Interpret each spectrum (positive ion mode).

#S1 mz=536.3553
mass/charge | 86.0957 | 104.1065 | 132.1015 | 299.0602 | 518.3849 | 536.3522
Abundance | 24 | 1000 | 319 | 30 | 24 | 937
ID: Low-mass fragments fit 132.1015 C6H14NO2+, 104.1065 C5H14NO+. Tentative formulas, best first: C30H50NO7+ (78% of fragment height). The first would be C30H49NO7 as [M+H]+. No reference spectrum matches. RT 972 s.

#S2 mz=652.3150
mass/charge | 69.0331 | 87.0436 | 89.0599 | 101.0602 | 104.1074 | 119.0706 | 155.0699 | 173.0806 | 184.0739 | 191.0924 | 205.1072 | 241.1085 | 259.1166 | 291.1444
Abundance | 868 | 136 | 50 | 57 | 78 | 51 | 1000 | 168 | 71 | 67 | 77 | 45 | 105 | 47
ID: Likely formula C29H46O15 ([M+NH4]+, ion C29H50NO15+). Confidence 0.83. RT 981 s.
Ranked candidates for C29H46O15 [M+NH4]+: COC(=O)CC(C)OC(=O)CC(C)OC(=O)CC(C)OC(=O)CC(C)OC(=O)CC(C)OC(=O)CC(C)OC(=O)CC(C)O (in silico) 0.17 | not listed 0.83

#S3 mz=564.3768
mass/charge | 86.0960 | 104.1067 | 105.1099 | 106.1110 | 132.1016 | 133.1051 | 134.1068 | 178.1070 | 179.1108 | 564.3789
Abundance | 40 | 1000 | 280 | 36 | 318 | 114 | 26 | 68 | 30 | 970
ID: Low-mass fragments fit 132.1016 C6H14NO2+, 104.1067 C5H14NO+. Tentative formulas, best first: C34H50N3O4+ (56% of fragment height). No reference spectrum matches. RT 998 s.

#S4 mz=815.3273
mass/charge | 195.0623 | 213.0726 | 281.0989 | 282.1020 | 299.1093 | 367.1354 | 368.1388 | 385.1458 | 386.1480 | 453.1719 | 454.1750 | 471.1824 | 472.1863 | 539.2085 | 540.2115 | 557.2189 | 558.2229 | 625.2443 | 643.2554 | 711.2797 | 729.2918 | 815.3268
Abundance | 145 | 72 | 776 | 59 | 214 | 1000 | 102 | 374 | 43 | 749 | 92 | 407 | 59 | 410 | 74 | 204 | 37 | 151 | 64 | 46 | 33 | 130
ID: [M+Na]+ of C36H56O19, probably CC(O)CC(=O)OC(C)CC(=O)OC(C)CC(=O)OC(C)CC(=O)OC(C)CC(=O)OC(C)CC(=O)OC(C)CC(=O)OC(C)CC(=O)OC(C)CC(=O)O. Class: Carboxylic acids and derivatives. Confidence 0.79. RT 989 s.
Ranked candidates for C36H56O19 [M+Na]+: CC(O)CC(=O)OC(C)CC(=O)OC(C)CC(=O)OC(C)CC(=O)OC(C)CC(=O)OC(C)CC(=O)OC(C)CC(=O)OC(C)CC(=O)OC(C)CC(=O)O 0.79 | not listed 0.21

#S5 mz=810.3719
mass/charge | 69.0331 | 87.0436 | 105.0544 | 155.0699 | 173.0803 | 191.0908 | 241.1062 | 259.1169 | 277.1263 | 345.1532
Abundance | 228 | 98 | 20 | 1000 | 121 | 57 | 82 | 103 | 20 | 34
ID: [M+NH4]+ of C36H56O19, probably CC(O)CC(=O)OC(C)CC(=O)OC(C)CC(=O)OC(C)CC(=O)OC(C)CC(=O)OC(C)CC(=O)OC(C)CC(=O)OC(C)CC(=O)OC(C)CC(=O)O. Class: Carboxylic acids and derivatives. Confidence 0.74. RT 989 s.
Ranked candidates for C36H56O19 [M+NH4]+: CC(O)CC(=O)OC(C)CC(=O)OC(C)CC(=O)OC(C)CC(=O)OC(C)CC(=O)OC(C)CC(=O)OC(C)CC(=O)OC(C)CC(=O)OC(C)CC(=O)O 0.74 | not listed 0.26

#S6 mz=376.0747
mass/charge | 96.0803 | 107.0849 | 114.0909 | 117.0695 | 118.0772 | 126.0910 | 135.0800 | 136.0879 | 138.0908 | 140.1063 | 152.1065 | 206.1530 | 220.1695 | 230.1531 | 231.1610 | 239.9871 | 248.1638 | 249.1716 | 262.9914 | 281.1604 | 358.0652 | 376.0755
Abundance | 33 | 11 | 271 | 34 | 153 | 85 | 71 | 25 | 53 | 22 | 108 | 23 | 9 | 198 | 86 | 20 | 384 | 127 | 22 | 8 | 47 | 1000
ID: Losses from the precursor: H2O to 358.0652. Low-mass fragments fit 152.1065 C9H14NO+, 126.0910 C7H12NO+, 114.0909 C6H12NO+. No formula scored well. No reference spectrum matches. RT 973 s.

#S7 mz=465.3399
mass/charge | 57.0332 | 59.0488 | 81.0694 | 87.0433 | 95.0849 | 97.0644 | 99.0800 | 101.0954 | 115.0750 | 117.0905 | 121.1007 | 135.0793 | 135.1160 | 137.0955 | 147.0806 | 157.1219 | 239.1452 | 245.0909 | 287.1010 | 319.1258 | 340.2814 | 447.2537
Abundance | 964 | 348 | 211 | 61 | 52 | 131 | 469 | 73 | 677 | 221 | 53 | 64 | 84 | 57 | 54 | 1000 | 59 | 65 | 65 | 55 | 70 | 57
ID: Likely formula C24H48O8 ([M+H]+, ion C24H49O8+). Class: Organooxygen compounds. Confidence 0.85. RT 981 s.
Ranked candidates: C=CCOCC(C)OCC(C)OCC(C)OCC(C)OCC(C)OCC(C)OCC(C)O as [M+H]+ (in silico) 0.16 | PPG (8), CC(O)COC(C)COC(C)COC(C)COC(C)COC(C)COC(C)COC(C)CO as [M+H-H2O]+ 0.10 | not listed 0.74

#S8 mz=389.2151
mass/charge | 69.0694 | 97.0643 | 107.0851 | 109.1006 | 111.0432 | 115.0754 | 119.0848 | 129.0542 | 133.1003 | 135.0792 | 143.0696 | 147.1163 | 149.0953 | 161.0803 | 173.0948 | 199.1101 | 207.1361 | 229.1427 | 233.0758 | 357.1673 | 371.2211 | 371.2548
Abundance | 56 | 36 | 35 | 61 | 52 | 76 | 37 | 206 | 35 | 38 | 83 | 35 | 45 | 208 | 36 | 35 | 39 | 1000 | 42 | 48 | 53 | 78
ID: Likely formula C19H32O8 ([M+H]+, ion C19H33O8+). Confidence 0.80. RT 995 s.
Ranked candidates for C19H32O8 [M+H]+: C=CC(=O)OCC(O)COCCCCCCOCC(COC(=O)C=C)OC 0.05 | CC(OCCCCOCC1COC2(CCCO2)O1)C1COC2(CCCO2)O1 0.03 | C=CC(=O)OCCC(O)COCCCCCCOCC(O)COC(=O)C=C 0.03 | not listed 0.89

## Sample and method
Source given for the study: environmental samples
Acquired on: LTQ Orbitrap Elite
Sample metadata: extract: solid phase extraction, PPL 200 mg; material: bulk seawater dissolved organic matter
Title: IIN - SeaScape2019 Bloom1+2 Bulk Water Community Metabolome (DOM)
